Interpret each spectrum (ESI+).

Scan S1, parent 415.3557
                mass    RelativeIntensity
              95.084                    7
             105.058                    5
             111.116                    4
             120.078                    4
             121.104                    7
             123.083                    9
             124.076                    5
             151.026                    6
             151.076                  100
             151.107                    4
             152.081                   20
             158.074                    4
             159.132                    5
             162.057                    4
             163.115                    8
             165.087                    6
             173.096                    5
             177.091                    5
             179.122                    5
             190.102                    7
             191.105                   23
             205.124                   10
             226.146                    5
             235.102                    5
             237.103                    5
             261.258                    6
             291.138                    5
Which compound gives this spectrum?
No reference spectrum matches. Ranked ion formulas (unconfirmed): C28H47O2+ (score 0.29, explains 37%). Observed at 6.4 min.

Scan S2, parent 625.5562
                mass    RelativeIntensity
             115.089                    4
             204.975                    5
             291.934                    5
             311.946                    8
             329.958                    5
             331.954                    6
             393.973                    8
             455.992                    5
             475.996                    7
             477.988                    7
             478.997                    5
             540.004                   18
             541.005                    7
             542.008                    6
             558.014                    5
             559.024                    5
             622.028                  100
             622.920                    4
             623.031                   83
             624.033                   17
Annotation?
Ion formula probably C37H73N2O5+. This scan alone may not settle the call. Some main peaks are unassigned, so the spectrum may be mixed. Observed at 6.4 min.

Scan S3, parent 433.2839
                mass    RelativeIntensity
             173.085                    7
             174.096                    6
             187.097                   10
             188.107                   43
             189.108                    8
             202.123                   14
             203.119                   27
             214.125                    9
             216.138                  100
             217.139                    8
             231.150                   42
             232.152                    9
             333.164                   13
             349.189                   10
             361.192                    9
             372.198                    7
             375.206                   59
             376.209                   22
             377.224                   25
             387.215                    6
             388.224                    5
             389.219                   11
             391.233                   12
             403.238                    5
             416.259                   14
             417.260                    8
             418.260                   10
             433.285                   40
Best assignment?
Likely CCOc1ccc2c(c1)C(C)=CC(C)(C)N2c1cc(OCC)cc2c1NC(C)(C)C=C2C (C28H36N2O2, [M+H]+). Likely class: Quinolines and derivatives. (p = 0.71). Observed at 6.4 min.
Structure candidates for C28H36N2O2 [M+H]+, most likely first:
- 0.71 CCOc1ccc2c(c1)C(C)=CC(C)(C)N2c1cc(OCC)cc2c1NC(C)(C)C=C2C
- 0.29 not listed
Fragment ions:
- 188.107 C12H14NO+
- 202.123 C13H16NO+
- 203.119 C12H15N2O+
- 214.125 C14H16NO+
- 216.138 C14H18NO+
- 231.150 C14H19N2O+
- 361.192 C23H25N2O2+ loss of C5H12
- 375.206 C24H27N2O2+ loss of C4H10
- 377.224 C24H29N2O2+ loss of C4H8
- 403.238 C26H31N2O2+ loss of C2H6
- 416.259 C28H34NO2+ loss of NH3
- 433.285 precursor

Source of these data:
Organism: Mus musculus
MS platform: impact
Run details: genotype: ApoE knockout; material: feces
Data set: ApoE-Knockout Mice Hypoxia Antibiotics
Tags: Fecal, Mouse, Hypoxia
